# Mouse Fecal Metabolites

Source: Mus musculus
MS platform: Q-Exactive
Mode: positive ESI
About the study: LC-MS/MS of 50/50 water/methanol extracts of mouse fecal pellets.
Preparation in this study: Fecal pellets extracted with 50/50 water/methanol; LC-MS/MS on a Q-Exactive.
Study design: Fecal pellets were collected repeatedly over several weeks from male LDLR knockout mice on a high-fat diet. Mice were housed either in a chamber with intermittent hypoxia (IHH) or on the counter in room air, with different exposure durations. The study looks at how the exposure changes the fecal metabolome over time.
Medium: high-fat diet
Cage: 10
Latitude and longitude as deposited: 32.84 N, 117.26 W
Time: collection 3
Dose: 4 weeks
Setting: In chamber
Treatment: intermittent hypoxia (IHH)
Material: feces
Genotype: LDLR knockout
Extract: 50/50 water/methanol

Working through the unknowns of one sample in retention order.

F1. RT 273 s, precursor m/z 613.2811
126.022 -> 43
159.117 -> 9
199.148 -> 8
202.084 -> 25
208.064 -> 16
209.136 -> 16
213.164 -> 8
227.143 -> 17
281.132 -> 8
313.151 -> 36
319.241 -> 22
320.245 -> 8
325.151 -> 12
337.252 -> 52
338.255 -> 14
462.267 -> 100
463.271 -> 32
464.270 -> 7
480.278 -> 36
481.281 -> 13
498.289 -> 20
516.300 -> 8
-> [M+NH4]+ of C26H45NO10S2; a weak lead is 3-Sulfocholyltaurine, CC(CCC(=O)NCCS(=O)(=O)O)C1CCC2C3C(O)CC4CC(OS(=O)(=O)O)CCC4(C)C3CC(O)C12C or something close to it. Class: Steroids and steroid derivatives.
Possible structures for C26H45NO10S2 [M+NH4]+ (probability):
- 3-Sulfocholyltaurine, CC(CCC(=O)NCCS(=O)(=O)O)C1CCC2C3C(O)CC4CC(OS(=O)(=O)O)CCC4(C)C3CC(O)C12C: 16%
- CC(CCC(=O)NCCS(=O)(=O)O)C1CCC2C3C(OS(=O)(=O)O)CC4CC(O)CCC4(C)C3CC(O)C12C: 4%
- other: 80%
Assigned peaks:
- m/z 516.300 C26H46NO7S+ (H3NO3S lost)
- m/z 498.289 C23H48NO6S2+
- m/z 227.143 C16H19O+
- m/z 213.164 C16H21+
- m/z 209.136 C13H21S+
- m/z 208.064 C7H14NO4S+
- m/z 199.148 C15H19+
- m/z 159.117 C12H15+
- m/z 126.022 C2H8NO3S+

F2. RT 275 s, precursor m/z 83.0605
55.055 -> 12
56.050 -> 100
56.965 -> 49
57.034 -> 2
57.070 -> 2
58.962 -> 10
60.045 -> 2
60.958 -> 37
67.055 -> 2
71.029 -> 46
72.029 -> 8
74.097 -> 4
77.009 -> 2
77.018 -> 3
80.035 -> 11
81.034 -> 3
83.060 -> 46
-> The ion is C4H7N2+. A better scan would help confirm this.

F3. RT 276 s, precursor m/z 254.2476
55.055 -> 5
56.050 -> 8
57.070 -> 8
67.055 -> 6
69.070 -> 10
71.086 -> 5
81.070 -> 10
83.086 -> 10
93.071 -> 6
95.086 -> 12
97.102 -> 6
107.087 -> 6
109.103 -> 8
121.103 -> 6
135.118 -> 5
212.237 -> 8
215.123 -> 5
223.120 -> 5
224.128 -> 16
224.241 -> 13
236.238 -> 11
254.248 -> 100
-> The ion is C16H32NO+.
Assigned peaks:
- m/z 254.248 precursor
- m/z 236.238 C16H30N+ (H2O lost)
- m/z 212.237 C14H30N+ (C2H2O lost)
- m/z 97.102 C7H13+
- m/z 95.086 C7H11+
- m/z 93.071 C7H9+
- m/z 83.086 C6H11+
- m/z 81.070 C6H9+
- m/z 71.086 C5H11+
- m/z 69.070 C5H9+
- m/z 67.055 C5H7+
- m/z 57.070 C4H9+
- m/z 56.050 C3H6N+
- m/z 55.055 C4H7+

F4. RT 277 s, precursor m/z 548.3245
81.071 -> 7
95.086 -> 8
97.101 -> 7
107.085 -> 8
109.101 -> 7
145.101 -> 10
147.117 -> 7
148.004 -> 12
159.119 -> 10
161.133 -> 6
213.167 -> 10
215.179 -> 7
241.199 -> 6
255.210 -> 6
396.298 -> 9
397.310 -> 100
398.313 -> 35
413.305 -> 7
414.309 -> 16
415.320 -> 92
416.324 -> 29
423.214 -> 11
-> Ion C27H50NO8S+, likely [M+NH4]+ of C27H46O8S; structure open.

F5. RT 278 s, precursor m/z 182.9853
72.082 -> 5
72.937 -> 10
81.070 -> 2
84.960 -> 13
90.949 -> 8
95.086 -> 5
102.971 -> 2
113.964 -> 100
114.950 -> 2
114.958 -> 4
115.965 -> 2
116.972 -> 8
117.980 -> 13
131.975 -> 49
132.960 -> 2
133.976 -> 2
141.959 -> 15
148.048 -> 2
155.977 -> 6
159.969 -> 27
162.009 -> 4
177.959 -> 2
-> Likely inorganic or metal-containing ion.

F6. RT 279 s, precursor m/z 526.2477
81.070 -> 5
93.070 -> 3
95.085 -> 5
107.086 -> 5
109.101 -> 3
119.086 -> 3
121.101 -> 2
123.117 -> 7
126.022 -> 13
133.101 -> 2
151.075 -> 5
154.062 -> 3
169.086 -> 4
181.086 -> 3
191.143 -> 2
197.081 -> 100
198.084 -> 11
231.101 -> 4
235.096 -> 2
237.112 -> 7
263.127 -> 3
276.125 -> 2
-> Low-mass fragments fit 123.117 C9H15+, 95.085 C7H11+.

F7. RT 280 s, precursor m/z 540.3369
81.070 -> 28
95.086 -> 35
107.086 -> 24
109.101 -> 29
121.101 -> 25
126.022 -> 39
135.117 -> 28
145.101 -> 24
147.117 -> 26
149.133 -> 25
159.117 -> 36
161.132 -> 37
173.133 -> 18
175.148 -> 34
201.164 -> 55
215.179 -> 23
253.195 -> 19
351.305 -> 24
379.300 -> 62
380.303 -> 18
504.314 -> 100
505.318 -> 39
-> The ion is C29H50NO6S+. A better scan would help confirm this.
Assigned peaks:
- m/z 504.314 C29H46NO4S+ (2 H2O lost)
- m/z 379.300 C27H39O+
- m/z 351.305 C26H39+
- m/z 253.195 C19H25+
- m/z 215.179 C16H23+
- m/z 201.164 C15H21+
- m/z 175.148 C13H19+
- m/z 173.133 C13H17+
- m/z 161.132 C12H17+
- m/z 159.117 C12H15+
- m/z 149.133 C11H17+
- m/z 147.117 C11H15+
- m/z 145.101 C11H13+
- m/z 135.117 C10H15+
- m/z 126.022 C2H8NO3S+
- m/z 121.101 C9H13+
- m/z 109.101 C8H13+
- m/z 107.086 C8H11+
- m/z 95.086 C7H11+
- m/z 81.070 C6H9+

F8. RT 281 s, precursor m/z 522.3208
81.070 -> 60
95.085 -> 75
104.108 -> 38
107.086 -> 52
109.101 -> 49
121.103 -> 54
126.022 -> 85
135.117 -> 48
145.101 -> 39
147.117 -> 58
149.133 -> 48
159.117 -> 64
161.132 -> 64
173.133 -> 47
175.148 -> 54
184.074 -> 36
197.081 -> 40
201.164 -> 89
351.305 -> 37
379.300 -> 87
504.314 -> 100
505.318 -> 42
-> Low-mass fragments fit 173.133 C13H17+, 161.132 C12H17+, 159.117 C12H15+, 149.133 C11H17+, 147.117 C11H15+, 145.101 C11H13+, 135.117 C10H15+, 109.101 C8H13+, 107.086 C8H11+, 104.108 C5H14NO+, 95.085 C7H11+, 81.070 C6H9+. Commonly read as 104.108 (choline), though other structures fit. Tentative formulas, best first: C32H44NO5+, score 0.46.

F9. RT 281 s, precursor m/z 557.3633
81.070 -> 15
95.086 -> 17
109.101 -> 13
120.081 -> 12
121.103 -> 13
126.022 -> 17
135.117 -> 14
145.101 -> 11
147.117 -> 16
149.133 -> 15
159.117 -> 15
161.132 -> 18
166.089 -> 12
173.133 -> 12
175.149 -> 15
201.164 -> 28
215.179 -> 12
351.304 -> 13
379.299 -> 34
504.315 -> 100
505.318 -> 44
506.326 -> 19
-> Ion C29H53N2O6S+, likely [M+NH4]+ of C29H49NO6S; structure open. Class: Steroids and steroid derivatives.
Assigned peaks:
- m/z 504.315 C29H46NO4S+ (2 H2O + NH3 lost)
- m/z 351.304 C26H39+
- m/z 215.179 C16H23+
- m/z 201.164 C15H21+
- m/z 175.149 C13H19+
- m/z 173.133 C13H17+
- m/z 166.089 C6H16NO2S+
- m/z 161.132 C12H17+
- m/z 159.117 C12H15+
- m/z 149.133 C11H17+
- m/z 147.117 C11H15+
- m/z 145.101 C11H13+
- m/z 135.117 C10H15+
- m/z 126.022 C2H8NO3S+
- m/z 120.081 C8H10N+
- m/z 109.101 C8H13+
- m/z 95.086 C7H11+
- m/z 81.070 C6H9+

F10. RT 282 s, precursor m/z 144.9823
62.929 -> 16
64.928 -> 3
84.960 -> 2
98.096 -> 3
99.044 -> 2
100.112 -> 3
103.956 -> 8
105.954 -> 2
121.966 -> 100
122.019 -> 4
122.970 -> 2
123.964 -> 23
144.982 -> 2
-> Likely inorganic or metal-containing ion.

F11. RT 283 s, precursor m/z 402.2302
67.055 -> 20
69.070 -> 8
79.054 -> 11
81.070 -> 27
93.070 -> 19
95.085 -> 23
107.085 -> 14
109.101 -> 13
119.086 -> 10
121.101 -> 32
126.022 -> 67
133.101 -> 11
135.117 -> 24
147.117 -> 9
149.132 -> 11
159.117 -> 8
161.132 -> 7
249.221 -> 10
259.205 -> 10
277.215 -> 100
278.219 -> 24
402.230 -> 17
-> Tentatively the lipid FA 18:3;O amide of taurine (C20H35NO5S, [M+H]+).
Assigned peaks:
- m/z 402.230 precursor
- m/z 277.215 C18H29O2+
- m/z 259.205 C18H27O+
- m/z 249.221 C17H29O+
- m/z 161.132 C12H17+
- m/z 159.117 C12H15+
- m/z 149.132 C11H17+
- m/z 147.117 C11H15+
- m/z 135.117 C10H15+
- m/z 133.101 C10H13+
- m/z 126.022 C2H8NO3S+
- m/z 121.101 C9H13+
- m/z 119.086 C9H11+
- m/z 109.101 C8H13+
- m/z 107.085 C8H11+
- m/z 95.085 C7H11+
- m/z 93.070 C7H9+
- m/z 81.070 C6H9+
- m/z 79.054 C6H7+
- m/z 69.070 C5H9+
- m/z 67.055 C5H7+

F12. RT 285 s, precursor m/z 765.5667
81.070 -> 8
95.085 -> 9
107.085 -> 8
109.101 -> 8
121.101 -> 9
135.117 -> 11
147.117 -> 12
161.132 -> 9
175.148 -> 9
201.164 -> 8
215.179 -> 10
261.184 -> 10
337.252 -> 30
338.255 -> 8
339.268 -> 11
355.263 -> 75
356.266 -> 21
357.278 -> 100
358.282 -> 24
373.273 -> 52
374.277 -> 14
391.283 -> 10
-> [M+H]+ of C48H76O7; a weak lead is CC(CCC(=O)OC1CCC2(C)C(C1)CC(O)C1C2CCC2(C)C(C(C)CCC(=O)O)CCC12)C1CCC2C3C(=O)CC4CC(O)CCC4(C)C3CCC12C or something close to it. A better scan would help confirm this.
Possible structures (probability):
- CC(CCC(=O)OC1CCC2(C)C(C1)CC(O)C1C2CCC2(C)C(C(C)CCC(=O)O)CCC12)C1CCC2C3C(=O)CC4CC(O)CCC4(C)C3CCC12C as [M+H]+: 22%
- CC(CCC(=O)O)C1CCC2C3C(O)CC4CC(OC(=O)CCC(C)C5CCC6C7C(O)CC8CC(O)CCC8(C)C7CC(O)C56C)CCC4(C)C3CCC12C as [M+H-H2O]+: 7%
- CC(CCC(=O)OC1CCC2(C)C(CCC3C2CC(O)C2(C)C(C(C)CCC(=O)O)CCC32)C1)C1CCC2C3CCC4CC(O)CCC4(C)C3CC(=O)C12C as [M+H]+: 4%
- other: 67%
Assigned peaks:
- m/z 391.283 C24H39O4+
- m/z 373.273 C24H37O3+
- m/z 357.278 C24H37O2+
- m/z 355.263 C24H35O2+
- m/z 339.268 C24H35O+
- m/z 337.252 C24H33O+
- m/z 261.184 C17H25O2+
- m/z 215.179 C16H23+
- m/z 201.164 C15H21+
- m/z 175.148 C13H19+
- m/z 161.132 C12H17+
- m/z 147.117 C11H15+
- m/z 135.117 C10H15+
- m/z 121.101 C9H13+
- m/z 109.101 C8H13+
- m/z 107.085 C8H11+
- m/z 95.085 C7H11+
- m/z 81.070 C6H9+

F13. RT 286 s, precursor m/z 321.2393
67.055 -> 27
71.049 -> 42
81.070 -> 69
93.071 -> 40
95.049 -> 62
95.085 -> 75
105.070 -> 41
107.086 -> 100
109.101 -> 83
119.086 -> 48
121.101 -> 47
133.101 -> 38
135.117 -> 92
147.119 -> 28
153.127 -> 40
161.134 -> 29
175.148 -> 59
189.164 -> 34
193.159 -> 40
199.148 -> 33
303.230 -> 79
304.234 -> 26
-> Ion C20H33O3+, likely [M+H]+ of C20H32O3; structure open.
Assigned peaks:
- m/z 303.230 C20H31O2+ (H2O lost)
- m/z 193.159 C13H21O+
- m/z 189.164 C14H21+
- m/z 175.148 C13H19+
- m/z 153.127 C10H17O+
- m/z 135.117 C10H15+
- m/z 133.101 C10H13+
- m/z 121.101 C9H13+
- m/z 119.086 C9H11+
- m/z 109.101 C8H13+
- m/z 107.086 C8H11+
- m/z 105.070 C8H9+
- m/z 95.085 C7H11+
- m/z 95.049 C6H7O+
- m/z 93.071 C7H9+
- m/z 81.070 C6H9+
- m/z 71.049 C4H7O+
- m/z 67.055 C5H7+

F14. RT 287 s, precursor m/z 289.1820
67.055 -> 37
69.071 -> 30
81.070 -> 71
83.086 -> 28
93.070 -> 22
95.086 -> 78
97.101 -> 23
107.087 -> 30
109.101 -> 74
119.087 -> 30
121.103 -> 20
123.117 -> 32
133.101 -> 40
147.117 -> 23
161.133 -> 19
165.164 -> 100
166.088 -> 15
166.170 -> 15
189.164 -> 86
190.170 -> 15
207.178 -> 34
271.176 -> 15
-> Ion C18H25O3+, likely [M+H]+ of C18H24O3; structure open. A better scan would help confirm this.
Assigned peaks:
- m/z 189.164 C14H21+
- m/z 165.164 C12H21+
- m/z 161.133 C12H17+
- m/z 147.117 C11H15+
- m/z 133.101 C10H13+
- m/z 123.117 C9H15+
- m/z 109.101 C8H13+
- m/z 97.101 C7H13+
- m/z 95.086 C7H11+
- m/z 93.070 C7H9+
- m/z 83.086 C6H11+
- m/z 81.070 C6H9+
- m/z 69.071 C5H9+
- m/z 67.055 C5H7+

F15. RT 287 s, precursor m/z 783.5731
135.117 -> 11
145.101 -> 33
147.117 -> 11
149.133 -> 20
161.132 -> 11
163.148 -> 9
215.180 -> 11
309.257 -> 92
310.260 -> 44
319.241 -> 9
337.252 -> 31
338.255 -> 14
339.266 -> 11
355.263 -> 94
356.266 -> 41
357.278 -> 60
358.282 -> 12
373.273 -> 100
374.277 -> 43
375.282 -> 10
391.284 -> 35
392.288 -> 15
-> Ion formula probably C48H79O8+.
Assigned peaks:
- m/z 391.284 C24H39O4+
- m/z 373.273 C24H37O3+
- m/z 357.278 C24H37O2+
- m/z 355.263 C24H35O2+
- m/z 339.266 C24H35O+
- m/z 337.252 C24H33O+
- m/z 319.241 C24H31+
- m/z 309.257 C23H33+
- m/z 215.180 C16H23+
- m/z 163.148 C12H19+
- m/z 161.132 C12H17+
- m/z 149.133 C11H17+
- m/z 147.117 C11H15+
- m/z 145.101 C11H13+
- m/z 135.117 C10H15+

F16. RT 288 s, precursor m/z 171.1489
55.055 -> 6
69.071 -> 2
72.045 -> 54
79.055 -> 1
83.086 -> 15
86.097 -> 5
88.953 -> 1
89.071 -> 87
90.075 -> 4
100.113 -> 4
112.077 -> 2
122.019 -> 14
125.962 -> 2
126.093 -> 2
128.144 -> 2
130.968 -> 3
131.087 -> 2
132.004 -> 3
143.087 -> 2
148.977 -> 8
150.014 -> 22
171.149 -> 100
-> [M+H]+ of C9H18N2O; best candidate, uncertain: 3-Cyclohexyl-1,1-dimethylurea, CN(C)C(=O)NC1CCCCC1.
Possible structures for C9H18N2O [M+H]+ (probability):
- 3-Cyclohexyl-1,1-dimethylurea, CN(C)C(=O)NC1CCCCC1: 63%
- other: 37%
Assigned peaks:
- m/z 171.149 precursor
- m/z 100.113 C6H14N+ (C3H5NO lost)
- m/z 89.071 C3H9N2O+ (C6H10 lost)
- m/z 86.097 C5H12N+ (C4H7NO lost)
- m/z 83.086 C6H11+ (C3H8N2O lost)
- m/z 72.045 C3H6NO+ (C6H13N lost)
- m/z 55.055 C4H7+

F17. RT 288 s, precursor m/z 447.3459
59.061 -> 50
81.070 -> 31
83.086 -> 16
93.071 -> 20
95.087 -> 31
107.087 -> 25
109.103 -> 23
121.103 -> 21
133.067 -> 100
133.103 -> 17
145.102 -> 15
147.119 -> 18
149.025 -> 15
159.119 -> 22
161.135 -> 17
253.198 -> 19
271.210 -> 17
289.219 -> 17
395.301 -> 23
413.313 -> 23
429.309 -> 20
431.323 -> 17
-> Ion formula probably C28H47O4+. A better scan would help confirm this. Some main peaks are unassigned, so the spectrum may be mixed.

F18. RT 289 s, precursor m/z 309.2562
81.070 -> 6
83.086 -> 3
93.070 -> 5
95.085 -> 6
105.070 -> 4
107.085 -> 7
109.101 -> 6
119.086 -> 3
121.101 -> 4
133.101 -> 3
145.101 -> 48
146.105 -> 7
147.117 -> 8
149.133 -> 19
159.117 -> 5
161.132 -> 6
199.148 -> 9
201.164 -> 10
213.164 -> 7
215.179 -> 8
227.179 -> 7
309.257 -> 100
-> Ion formula probably C23H33+. Possibly formed in the source.
Assigned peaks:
- m/z 309.257 precursor
- m/z 227.179 C17H23+ (C6H10 lost)
- m/z 215.179 C16H23+ (C7H10 lost)
- m/z 213.164 C16H21+ (C7H12 lost)
- m/z 201.164 C15H21+
- m/z 199.148 C15H19+
- m/z 161.132 C12H17+
- m/z 159.117 C12H15+
- m/z 149.133 C11H17+
- m/z 147.117 C11H15+
- m/z 145.101 C11H13+
- m/z 133.101 C10H13+
- m/z 121.101 C9H13+
- m/z 119.086 C9H11+
- m/z 109.101 C8H13+
- m/z 107.085 C8H11+
- m/z 105.070 C8H9+
- m/z 95.085 C7H11+
- m/z 93.070 C7H9+
- m/z 83.086 C6H11+
- m/z 81.070 C6H9+

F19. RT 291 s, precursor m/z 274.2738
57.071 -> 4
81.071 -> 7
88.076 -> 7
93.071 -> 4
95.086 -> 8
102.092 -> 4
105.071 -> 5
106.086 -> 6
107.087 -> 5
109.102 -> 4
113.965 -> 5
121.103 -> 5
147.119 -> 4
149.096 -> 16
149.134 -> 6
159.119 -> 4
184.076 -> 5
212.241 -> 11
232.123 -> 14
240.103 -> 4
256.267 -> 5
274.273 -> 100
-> The ion is C16H36NO2+.

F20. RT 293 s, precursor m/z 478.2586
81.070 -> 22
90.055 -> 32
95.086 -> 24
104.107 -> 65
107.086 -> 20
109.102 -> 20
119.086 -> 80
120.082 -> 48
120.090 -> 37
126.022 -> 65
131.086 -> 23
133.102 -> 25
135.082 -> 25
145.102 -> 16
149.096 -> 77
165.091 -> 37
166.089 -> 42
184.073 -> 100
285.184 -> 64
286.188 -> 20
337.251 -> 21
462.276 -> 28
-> Low-mass fragments fit 145.102 C11H13+, 133.102 C10H13+, 131.086 C10H11+, 119.086 C9H11+, 109.102 C8H13+, 107.086 C8H11+, 104.107 C5H14NO+, 95.086 C7H11+, 90.055 C3H8NO2+, 81.070 C6H9+. Commonly read as 104.107 (choline), though other structures fit.

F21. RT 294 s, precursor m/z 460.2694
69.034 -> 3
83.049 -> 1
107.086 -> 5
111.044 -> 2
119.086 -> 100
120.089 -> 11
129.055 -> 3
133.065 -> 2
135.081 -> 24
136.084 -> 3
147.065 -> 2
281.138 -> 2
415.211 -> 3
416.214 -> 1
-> Low-mass fragments fit 119.086 C9H11+. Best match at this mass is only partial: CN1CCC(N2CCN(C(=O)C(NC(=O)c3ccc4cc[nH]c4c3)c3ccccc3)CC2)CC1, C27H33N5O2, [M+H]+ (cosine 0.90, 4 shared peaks).

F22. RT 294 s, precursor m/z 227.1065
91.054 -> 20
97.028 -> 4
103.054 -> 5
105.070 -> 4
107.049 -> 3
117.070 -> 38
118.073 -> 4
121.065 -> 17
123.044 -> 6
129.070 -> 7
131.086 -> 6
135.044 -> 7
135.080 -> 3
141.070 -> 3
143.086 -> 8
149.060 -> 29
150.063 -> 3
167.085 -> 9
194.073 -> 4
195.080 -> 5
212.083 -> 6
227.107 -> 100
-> [M+H]+ of C15H14O2; best candidate, uncertain: Pinosylvin methyl ether, COc1cc(O)cc(C=Cc2ccccc2)c1. Class: Stilbenes.
Possible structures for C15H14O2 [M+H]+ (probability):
- Pinosylvin methyl ether, COc1cc(O)cc(C=Cc2ccccc2)c1: 65%
- C=C1C(OC)=CC(=O)C1C=Cc1ccccc1: 4%
- 5-methoxy-2-[(E)-2-phenylethenyl]phenol, COc1ccc(C=Cc2ccccc2)c(O)c1: 3%
- other: 28%
Assigned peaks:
- m/z 227.107 precursor
- m/z 212.083 C14H12O2+•
- m/z 195.080 C14H11O+ (CH4O lost)
- m/z 194.073 C14H10O+•
- m/z 167.085 C13H11+ (C2H4O2 lost)
- m/z 149.060 C9H9O2+ (C6H6 lost)
- m/z 143.086 C11H11+ (C4H4O2 lost)
- m/z 141.070 C11H9+ (C4H6O2 lost)
- m/z 135.080 C9H11O+ (C6H4O lost)
- m/z 135.044 C8H7O2+ (C7H8 lost)
- m/z 131.086 C10H11+ (C5H4O2 lost)
- m/z 129.070 C10H9+ (C5H6O2 lost)
- m/z 123.044 C7H7O2+
- m/z 121.065 C8H9O+
- m/z 117.070 C9H9+
- m/z 107.049 C7H7O+
- m/z 105.070 C8H9+
- m/z 103.054 C8H7+
- m/z 97.028 C5H5O2+
- m/z 91.054 C7H7+
